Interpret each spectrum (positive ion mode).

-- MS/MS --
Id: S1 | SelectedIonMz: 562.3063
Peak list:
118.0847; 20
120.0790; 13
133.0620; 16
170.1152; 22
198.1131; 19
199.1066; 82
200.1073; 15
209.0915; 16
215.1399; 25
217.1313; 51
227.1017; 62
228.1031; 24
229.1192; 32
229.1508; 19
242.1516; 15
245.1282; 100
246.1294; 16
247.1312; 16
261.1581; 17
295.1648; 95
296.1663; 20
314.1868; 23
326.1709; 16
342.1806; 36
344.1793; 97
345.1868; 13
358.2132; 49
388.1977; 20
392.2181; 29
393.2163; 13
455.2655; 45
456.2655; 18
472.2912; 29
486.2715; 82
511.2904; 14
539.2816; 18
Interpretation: By mass alone: 120.0790 C8H10N+, 118.0847 C5H12NO2+. No confident formula. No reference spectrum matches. Observed at 7.5 min.

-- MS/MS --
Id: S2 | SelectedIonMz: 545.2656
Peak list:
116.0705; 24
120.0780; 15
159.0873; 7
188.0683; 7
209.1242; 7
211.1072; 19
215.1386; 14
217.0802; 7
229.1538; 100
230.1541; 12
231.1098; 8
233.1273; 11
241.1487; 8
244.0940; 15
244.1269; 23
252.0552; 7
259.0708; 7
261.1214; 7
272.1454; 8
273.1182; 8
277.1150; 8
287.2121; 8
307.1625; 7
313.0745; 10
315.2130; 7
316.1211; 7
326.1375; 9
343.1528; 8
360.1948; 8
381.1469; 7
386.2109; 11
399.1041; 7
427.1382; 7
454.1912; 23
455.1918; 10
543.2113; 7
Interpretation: By mass alone: 116.0705 C5H10NO2+. No confident formula. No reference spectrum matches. Observed at 8.4 min.

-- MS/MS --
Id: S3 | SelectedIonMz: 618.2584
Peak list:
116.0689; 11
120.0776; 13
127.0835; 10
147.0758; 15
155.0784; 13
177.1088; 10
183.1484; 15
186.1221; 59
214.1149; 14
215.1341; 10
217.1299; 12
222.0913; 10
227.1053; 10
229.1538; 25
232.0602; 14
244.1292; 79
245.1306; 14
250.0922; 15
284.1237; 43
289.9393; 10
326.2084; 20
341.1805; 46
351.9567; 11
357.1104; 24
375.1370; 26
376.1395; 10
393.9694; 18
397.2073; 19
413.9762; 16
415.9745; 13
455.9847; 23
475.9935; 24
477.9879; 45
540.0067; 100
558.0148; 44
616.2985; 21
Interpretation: By mass alone: 116.0689 C5H10NO2+. No confident formula. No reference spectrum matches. Observed at 6.5 min.

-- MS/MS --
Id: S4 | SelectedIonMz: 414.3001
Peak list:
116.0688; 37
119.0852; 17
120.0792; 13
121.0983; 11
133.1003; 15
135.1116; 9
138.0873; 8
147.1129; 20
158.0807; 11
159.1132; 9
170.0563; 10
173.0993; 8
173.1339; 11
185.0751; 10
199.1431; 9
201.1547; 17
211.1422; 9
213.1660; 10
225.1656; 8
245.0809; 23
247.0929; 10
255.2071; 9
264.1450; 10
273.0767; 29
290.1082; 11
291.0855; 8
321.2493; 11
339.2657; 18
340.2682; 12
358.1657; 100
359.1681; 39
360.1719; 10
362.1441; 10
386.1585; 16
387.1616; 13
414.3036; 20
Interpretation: Ion formula C26H40NO3+; adduct and structure open. Possibly formed in the source. Much of the strong signal is not assigned to this ion. Observed at 7.4 min.

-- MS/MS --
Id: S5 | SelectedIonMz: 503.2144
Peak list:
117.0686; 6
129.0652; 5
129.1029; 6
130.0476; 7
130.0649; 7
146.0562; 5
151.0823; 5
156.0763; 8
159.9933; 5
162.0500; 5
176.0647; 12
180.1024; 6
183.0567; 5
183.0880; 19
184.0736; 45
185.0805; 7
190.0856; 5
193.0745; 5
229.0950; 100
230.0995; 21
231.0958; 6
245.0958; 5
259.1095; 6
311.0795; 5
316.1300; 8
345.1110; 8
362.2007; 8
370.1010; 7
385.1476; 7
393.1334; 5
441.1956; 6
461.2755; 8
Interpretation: By mass alone: 130.0649 C9H8N+, 117.0686 C9H9+. No confident formula. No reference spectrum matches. Observed at 11.3 min.

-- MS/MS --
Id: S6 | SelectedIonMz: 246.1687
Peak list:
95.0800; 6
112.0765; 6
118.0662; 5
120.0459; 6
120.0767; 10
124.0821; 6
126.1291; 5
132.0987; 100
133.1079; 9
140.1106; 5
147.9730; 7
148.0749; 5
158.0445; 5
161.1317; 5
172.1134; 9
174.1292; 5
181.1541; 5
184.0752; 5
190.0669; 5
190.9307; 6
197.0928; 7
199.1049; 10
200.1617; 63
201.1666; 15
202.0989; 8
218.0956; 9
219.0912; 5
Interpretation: Ion formula C12H24NO4+; adduct and structure open. Much of the strong signal is not assigned to this ion. Observed at 7.0 min.

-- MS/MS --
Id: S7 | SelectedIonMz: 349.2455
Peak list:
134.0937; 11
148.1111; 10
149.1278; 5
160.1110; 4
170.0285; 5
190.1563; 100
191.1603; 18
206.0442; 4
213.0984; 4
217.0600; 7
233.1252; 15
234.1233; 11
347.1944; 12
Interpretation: By mass alone: 148.1111 C10H14N+. Tentative formulas, best first: C20H33N2O3+ (score 0.15, explains 49%). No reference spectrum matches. Observed at 8.2 min.

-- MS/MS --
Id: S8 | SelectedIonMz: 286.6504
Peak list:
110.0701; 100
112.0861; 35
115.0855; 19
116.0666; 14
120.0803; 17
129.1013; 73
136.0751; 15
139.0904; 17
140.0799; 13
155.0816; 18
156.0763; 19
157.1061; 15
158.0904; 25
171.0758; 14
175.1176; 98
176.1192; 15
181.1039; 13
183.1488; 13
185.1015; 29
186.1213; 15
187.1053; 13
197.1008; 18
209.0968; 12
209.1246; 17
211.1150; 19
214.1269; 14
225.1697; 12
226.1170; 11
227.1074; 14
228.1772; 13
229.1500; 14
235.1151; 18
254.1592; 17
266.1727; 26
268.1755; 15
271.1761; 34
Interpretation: No confident formula. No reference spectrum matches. Observed at 1.6 min.

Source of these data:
Organism: Staphylococcus aureus
Instrument: maXis
Study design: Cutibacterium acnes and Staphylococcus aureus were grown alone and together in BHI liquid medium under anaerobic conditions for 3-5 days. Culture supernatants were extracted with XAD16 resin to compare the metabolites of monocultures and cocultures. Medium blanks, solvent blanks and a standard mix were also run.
Sample: setting: anaerobic culture; material: culture supernatant XAD16 extract; strain: JE2; treatment: monoculture; medium: BHI liquid medium; method: C18 reversed phase, ESI positive, maXis Q-TOF
Study: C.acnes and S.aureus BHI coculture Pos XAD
